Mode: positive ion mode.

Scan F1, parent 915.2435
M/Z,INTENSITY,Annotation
97.026,4,
127.037,17,C6H7O3+
145.048,15,C6H9O4+
271.083,13,
289.093,13,C12H17O8+
303.050,100,C15H11O7+
304.055,16,
307.107,8,
451.146,6,
753.187,22,C33H37O20+
754.187,7,
Call: Ion C39H47O25+, likely [M+H]+ of C39H46O25; structure open. Retention 146 s.

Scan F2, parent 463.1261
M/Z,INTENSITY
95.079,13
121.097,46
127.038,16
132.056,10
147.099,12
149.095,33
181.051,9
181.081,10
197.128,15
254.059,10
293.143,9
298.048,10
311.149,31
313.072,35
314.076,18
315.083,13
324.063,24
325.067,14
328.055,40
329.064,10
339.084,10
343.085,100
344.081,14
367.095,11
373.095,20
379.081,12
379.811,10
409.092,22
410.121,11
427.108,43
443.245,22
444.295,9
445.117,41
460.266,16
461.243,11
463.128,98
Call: Precursor loses H2O to 445.117, 3 H2O to 409.092. Candidate ion formulas, none certain: C21H24N2O8P+ 0.38. Retention 146 s.

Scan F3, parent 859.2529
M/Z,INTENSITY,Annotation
85.025,7,
127.037,4,C6H7O3+
145.050,6,C6H9O4+
153.014,15,
154.019,5,
159.028,6,C6H7O5+
177.053,17,C10H9O3+
179.034,9,C9H7O4+
191.035,5,C10H7O4+
195.030,11,
201.060,4,C5H13O8+
303.088,100,C16H15O6+
304.088,13,
315.091,6,C10H19O11+
327.088,5,
345.101,17,C11H21O12+
346.109,5,
369.098,6,C20H17O7+
395.118,4,C15H23O12+
413.125,8,
423.094,6,
431.131,13,C22H23O9+
432.136,5,
457.223,4,
465.140,7,
533.127,10,C25H25O13+
551.144,9,C18H31O19+
552.168,4,
575.139,4,
Call: Best ion formula, uncertain: C37H47O23+. This scan alone may not settle the call. Retention 146 s.

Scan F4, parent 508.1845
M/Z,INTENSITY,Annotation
97.056,8,
107.066,6,
121.099,12,
123.114,6,
125.014,6,
130.061,7,
147.118,7,
159.028,9,C6H7O5+
162.058,7,
177.072,6,
188.070,27,C11H10NO2+
193.044,9,
205.129,9,
210.095,15,C7H16NO6+
212.077,10,C6H14NO7+
215.106,11,C14H15O2+
227.094,10,
242.119,81,C15H16NO2+
243.121,30,
260.131,36,
261.131,16,C12H21O6+
271.102,6,C9H19O9+
279.103,6,
285.131,7,C14H21O6+
311.074,9,C14H15O8+
313.178,7,C20H25O3+
323.107,6,
329.183,6,
339.239,9,
349.147,6,C15H25O9+
379.679,7,
395.094,6,C18H19O10+
425.078,8,
471.210,11,
506.223,7,
508.179,100,C24H30NO11+ (precursor)
Call: Ion C24H30NO11+, likely [M+H]+ of C24H29NO11; structure open. This scan alone may not settle the call. Retention 146 s.

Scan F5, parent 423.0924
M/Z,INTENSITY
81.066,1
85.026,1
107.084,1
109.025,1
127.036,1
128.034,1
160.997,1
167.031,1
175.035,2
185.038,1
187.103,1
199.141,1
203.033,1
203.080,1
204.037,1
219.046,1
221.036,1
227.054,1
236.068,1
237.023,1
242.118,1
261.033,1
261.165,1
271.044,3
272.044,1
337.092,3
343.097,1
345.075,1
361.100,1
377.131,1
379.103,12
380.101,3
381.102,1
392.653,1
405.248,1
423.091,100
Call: Best ion formula, uncertain: C17H20NaO11+. This scan alone may not settle the call. Retention 147 s.

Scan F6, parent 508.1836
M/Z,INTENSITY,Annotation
128.062,4,
130.064,6,C9H8N+
137.092,3,
141.113,3,
147.081,3,C10H11O+
151.038,3,C8H7O3+
163.122,3,
167.107,4,C10H15O2+
172.952,3,
177.051,3,
178.057,4,
188.070,24,C11H10NO2+
197.086,3,
203.094,3,
207.060,3,
209.130,4,C16H17+
210.092,12,C14H12NO+
211.101,3,
212.068,6,C13H10NO2+
219.081,3,C16H11O+
242.117,45,C15H16NO2+
243.033,3,C6H11O10+
243.122,16,
244.118,5,C11H18NO5+
258.106,5,
260.129,52,C15H18NO3+
261.137,8,
303.097,3,
308.168,3,
347.256,3,
353.051,4,C15H13O10+
452.251,3,
464.192,3,C23H30NO9+ loss of CO2
475.201,3,
505.309,5,
508.184,100,
Call: Ion C24H30NO11+, likely [M+H]+ of C24H29NO11; structure open. This scan alone may not settle the call. Retention 147 s.

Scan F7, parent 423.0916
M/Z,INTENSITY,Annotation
83.045,1,
110.030,1,
117.054,1,C5H9O3+
127.033,1,
137.990,1,
145.049,1,C6H9O4+
154.058,2,
157.121,1,C9H17O2+
162.036,1,
171.127,1,
173.115,1,C9H17O3+
175.037,1,
185.041,1,C6H10NaO5+
193.055,1,
196.074,1,
203.030,1,C9H8NaO4+
214.092,1,
227.055,1,C10H11O6+
229.052,1,C6H13O9+
235.065,1,
242.119,1,
271.035,1,
280.162,1,
282.050,1,
299.062,1,C9H15O11+
302.155,1,
337.080,3,
340.678,1,
347.074,1,
379.101,14,C16H20NaO9+ loss of CO2
380.103,2,
396.076,1,
416.148,1,
421.110,1,
421.233,1,
423.091,100,C17H20NaO11+ (precursor)
Call: Ion C17H20NaO11+, likely [M+Na]+ of C17H20O11; structure open. This scan alone may not settle the call. Retention 148 s.

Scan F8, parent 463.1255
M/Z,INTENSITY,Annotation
151.041,2,
179.034,3,C9H7O4+
243.031,2,
298.050,6,
299.053,3,
300.063,2,
301.071,4,C16H13O6+
310.053,3,
311.148,2,
312.070,3,
313.070,25,C17H13O6+
314.078,8,
315.086,5,C17H15O6+
325.067,3,C18H13O6+
327.088,4,
328.059,13,
329.059,4,
338.083,2,
343.085,44,
344.086,11,
345.085,2,
346.064,2,
353.108,4,
354.101,3,
367.085,10,
373.094,7,
374.095,2,
381.098,2,C21H17O7+ loss of CH6O4
385.093,3,C20H17O8+ loss of C2H6O3
397.093,5,C21H17O8+ loss of CH6O3
409.092,4,C22H17O8+ loss of 3 H2O
427.101,22,C22H19O9+ loss of 2 H2O
428.108,4,
445.116,17,
446.116,3,
463.126,100,C22H23O11+ (precursor)
Call: Composition C22H23O11+; not identified further. Retention 148 s.

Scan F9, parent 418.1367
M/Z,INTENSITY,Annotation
85.023,18,
87.005,7,
99.003,7,
99.039,6,
105.016,26,
109.099,8,C8H13+
110.028,6,
121.025,16,
123.113,8,
127.036,50,
128.039,10,
130.043,6,
145.048,100,C6H9O4+
146.046,7,
153.018,7,C7H5O4+
153.056,31,
159.027,27,C6H7O5+
167.105,7,C10H15O2+
169.116,7,
173.101,6,
177.042,9,
184.065,8,
191.074,7,
193.052,6,
213.036,7,
231.052,19,
239.158,6,
249.063,10,
259.103,6,C8H19O9+
261.137,6,
262.090,6,C10H16NO7+
271.094,8,C16H15O4+
311.146,6,C16H23O6+
319.198,6,
393.033,9,
416.385,6,
Call: Best ion formula, uncertain: C17H24NO11+. This scan alone may not settle the call. Retention 148 s.

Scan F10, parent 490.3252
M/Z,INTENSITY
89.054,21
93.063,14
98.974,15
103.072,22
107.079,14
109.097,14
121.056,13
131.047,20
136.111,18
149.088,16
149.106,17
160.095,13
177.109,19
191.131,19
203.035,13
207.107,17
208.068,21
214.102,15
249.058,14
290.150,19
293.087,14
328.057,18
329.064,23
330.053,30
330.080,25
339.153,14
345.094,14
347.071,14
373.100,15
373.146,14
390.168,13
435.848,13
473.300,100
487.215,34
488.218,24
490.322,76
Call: Composition C21H48NO11+; not identified further. This scan alone may not settle the call. Some main peaks are unassigned, so the spectrum may be mixed. Retention 149 s.

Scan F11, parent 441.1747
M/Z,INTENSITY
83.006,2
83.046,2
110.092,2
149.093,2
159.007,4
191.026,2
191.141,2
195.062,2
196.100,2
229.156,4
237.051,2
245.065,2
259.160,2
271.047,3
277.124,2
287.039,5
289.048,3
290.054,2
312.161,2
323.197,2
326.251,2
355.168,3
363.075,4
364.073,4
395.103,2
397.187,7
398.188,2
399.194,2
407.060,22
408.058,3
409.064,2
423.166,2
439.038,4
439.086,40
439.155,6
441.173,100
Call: Best ion formula, uncertain: C19H30NaO10+. This scan alone may not settle the call. Retention 150 s.

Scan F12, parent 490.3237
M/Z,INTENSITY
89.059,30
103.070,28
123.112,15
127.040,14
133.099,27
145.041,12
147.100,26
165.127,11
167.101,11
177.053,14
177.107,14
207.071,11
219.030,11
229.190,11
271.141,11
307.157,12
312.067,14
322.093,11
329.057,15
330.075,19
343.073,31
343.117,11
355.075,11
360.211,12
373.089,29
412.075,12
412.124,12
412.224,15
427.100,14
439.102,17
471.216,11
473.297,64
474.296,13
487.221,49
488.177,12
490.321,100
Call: Composition C21H48NO11+; not identified further. This scan alone may not settle the call. Some main peaks are unassigned, so the spectrum may be mixed. Retention 150 s.

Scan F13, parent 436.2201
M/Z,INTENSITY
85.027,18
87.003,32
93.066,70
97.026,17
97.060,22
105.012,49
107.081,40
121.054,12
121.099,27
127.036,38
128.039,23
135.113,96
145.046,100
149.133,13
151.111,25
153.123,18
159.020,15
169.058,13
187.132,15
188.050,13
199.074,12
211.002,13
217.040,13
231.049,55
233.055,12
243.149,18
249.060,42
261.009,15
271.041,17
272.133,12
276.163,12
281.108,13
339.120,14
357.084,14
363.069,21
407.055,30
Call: Composition C19H34NO10+; not identified further. This scan alone may not settle the call. Some main peaks are unassigned, so the spectrum may be mixed. Retention 151 s.

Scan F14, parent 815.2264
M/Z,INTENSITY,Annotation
93.069,5,C7H9+
107.082,7,
127.038,17,C6H7O3+
135.110,4,
145.050,14,C6H9O4+
145.103,5,
169.055,5,
173.093,5,
177.053,7,C10H9O3+
213.058,5,C6H13O8+
231.054,4,
249.059,6,C9H13O8+
271.081,5,C12H15O7+
289.033,5,C14H9O7+
297.171,5,C16H25O5+
317.067,4,C16H13O7+
319.134,5,C21H19O3+
321.074,5,C19H13O5+
332.054,23,
333.058,4,
345.034,5,
347.020,6,
347.076,100,C17H15O8+
348.074,22,
350.091,5,
353.104,5,
370.150,4,
389.082,6,
441.173,14,C21H29O10+
506.843,4,
630.286,4,
653.184,7,
654.168,11,
693.289,4,
812.423,7,
813.360,6,
Call: Best ion formula, uncertain: C35H43O22+. Retention 151 s.

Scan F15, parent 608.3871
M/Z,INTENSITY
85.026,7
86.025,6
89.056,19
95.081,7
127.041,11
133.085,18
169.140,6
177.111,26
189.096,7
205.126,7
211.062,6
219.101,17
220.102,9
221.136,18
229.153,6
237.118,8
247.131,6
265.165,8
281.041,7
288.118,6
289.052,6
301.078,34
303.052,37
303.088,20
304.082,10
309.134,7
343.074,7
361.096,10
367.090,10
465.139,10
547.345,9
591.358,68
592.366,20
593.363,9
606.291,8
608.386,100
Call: [M+NH4]+ of C26H54O14, probably HO-PEG13-OH, OCCOCCOCCOCCOCCOCCOCCOCCOCCOCCOCCOCCOCCO. Retention 151 s.

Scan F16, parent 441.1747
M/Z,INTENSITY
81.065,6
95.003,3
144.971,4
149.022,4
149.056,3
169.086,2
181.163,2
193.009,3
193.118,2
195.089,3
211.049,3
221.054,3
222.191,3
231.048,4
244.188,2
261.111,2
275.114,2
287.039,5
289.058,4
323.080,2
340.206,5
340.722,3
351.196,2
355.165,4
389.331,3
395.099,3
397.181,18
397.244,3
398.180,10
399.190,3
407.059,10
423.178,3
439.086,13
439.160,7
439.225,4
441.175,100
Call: Best ion formula, uncertain: C19H30NaO10+. This scan alone may not settle the call. Retention 152 s.

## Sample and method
Species: Citrus sinensis
Instrument: maXis 4G
Material: leaf
Extract: ethanol (100%)
Project: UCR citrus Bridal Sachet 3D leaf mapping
Keywords: citrus, orange, HLB, greening, leaf
Repository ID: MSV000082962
